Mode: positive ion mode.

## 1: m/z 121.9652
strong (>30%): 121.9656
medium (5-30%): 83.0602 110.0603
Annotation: Reads as inorganic or metal-containing ion. A better scan would help confirm this. RT = 10.0 min

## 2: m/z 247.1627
strong (>30%): 124.0878
medium (5-30%): 125.0886 148.0870 206.1377 [C9H20NO4+ loss of C2H3N] 247.1621 [C11H23N2O4+ precursor]
weak (<5%): 107.0609 125.0562 137.1073 146.0945 149.0856 166.1092 193.0602
Annotation: Ion formula probably C11H23N2O4+. A better scan would help confirm this. RT = 10.0 min

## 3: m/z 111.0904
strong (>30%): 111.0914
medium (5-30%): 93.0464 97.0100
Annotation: Ion formula C6H11N2+; adduct and structure open. A better scan would help confirm this. RT = 10.1 min

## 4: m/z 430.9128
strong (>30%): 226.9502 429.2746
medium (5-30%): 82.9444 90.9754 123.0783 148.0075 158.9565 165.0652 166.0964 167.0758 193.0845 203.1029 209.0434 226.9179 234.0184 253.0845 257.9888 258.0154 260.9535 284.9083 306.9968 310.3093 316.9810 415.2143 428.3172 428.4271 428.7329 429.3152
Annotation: Reads as inorganic or metal-containing ion. A better scan would help confirm this. RT = 10.1 min

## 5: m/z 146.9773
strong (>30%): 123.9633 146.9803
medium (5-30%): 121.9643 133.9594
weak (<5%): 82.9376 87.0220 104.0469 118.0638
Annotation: Reads as inorganic or metal-containing ion. RT = 10.1 min

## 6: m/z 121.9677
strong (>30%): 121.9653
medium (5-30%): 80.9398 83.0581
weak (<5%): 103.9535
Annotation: Reads as inorganic or metal-containing ion. RT = 10.1 min

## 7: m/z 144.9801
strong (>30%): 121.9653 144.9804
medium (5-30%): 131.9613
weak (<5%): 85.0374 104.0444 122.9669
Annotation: Ion formula C2H7ClO3P+; adduct and structure open. A better scan would help confirm this. Some main peaks are unassigned, so the spectrum may be mixed. RT = 10.2 min

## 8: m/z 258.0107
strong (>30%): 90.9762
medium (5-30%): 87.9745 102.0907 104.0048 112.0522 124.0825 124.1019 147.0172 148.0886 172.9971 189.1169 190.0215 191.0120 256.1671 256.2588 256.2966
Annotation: Reads as inorganic or metal-containing ion. A better scan would help confirm this. RT = 10.2 min

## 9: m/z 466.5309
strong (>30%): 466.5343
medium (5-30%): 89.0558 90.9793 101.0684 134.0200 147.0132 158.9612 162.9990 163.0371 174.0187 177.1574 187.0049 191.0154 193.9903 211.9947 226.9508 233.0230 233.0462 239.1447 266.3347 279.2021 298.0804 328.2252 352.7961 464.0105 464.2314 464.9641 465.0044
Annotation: Ion formula probably C32H68N+. A better scan would help confirm this. RT = 10.2 min

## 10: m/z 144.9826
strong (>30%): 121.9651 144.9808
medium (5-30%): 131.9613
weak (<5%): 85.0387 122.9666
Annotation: Ion formula C2H7ClO3P+; adduct and structure open. A better scan would help confirm this. Some main peaks are unassigned, so the spectrum may be mixed. RT = 10.2 min

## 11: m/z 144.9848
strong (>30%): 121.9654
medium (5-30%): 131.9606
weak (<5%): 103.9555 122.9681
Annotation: Ion formula probably C5H2N2NaS+. Some main peaks are unassigned, so the spectrum may be mixed. RT = 10.3 min

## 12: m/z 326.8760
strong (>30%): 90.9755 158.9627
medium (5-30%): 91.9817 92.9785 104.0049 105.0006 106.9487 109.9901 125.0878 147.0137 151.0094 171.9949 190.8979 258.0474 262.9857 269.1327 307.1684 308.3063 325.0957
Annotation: Reads as inorganic or metal-containing ion. A better scan would help confirm this. RT = 10.3 min

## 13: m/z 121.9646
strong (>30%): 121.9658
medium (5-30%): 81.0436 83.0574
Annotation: Reads as inorganic or metal-containing ion. A better scan would help confirm this. RT = 10.3 min

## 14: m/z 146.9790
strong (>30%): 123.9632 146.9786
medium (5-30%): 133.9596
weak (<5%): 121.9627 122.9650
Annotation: Reads as inorganic or metal-containing ion. RT = 10.4 min

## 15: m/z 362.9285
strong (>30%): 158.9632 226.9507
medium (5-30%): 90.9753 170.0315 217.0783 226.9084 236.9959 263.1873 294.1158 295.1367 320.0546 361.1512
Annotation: Reads as inorganic or metal-containing ion. RT = 10.4 min

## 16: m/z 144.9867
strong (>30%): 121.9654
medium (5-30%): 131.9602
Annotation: Reads as inorganic or metal-containing ion. A better scan would help confirm this. RT = 10.5 min

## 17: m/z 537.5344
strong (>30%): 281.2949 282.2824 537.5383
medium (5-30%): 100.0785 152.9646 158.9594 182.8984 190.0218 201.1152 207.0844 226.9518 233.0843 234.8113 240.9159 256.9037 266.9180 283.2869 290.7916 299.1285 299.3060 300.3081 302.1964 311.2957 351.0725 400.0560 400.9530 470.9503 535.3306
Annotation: Ion formula C34H69N2O2+; adduct and structure open. A better scan would help confirm this. RT = 10.5 min

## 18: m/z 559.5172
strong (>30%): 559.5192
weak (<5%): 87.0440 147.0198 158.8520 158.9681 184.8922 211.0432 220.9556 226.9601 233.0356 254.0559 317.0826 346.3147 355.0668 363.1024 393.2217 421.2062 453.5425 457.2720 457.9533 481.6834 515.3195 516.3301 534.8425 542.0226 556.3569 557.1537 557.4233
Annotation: Ion formula probably C34H68N2NaO2+. Another ion of the same compound would help confirm this. RT = 10.5 min

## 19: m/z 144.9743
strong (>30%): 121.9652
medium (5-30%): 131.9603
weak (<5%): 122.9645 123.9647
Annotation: Reads as inorganic or metal-containing ion. A better scan would help confirm this. RT = 10.5 min

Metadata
Sample origin: Homo sapiens
Acquired on: maXis
Study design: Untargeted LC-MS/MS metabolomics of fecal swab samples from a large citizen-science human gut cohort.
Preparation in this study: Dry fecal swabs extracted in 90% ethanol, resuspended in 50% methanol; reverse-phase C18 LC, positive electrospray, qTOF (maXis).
Run details: extract: 90% ethanol, resuspended in 50% methanol; material: feces; clinical group: unhealthy (not otherwise specified)
Title: AmericanGut3K dataset
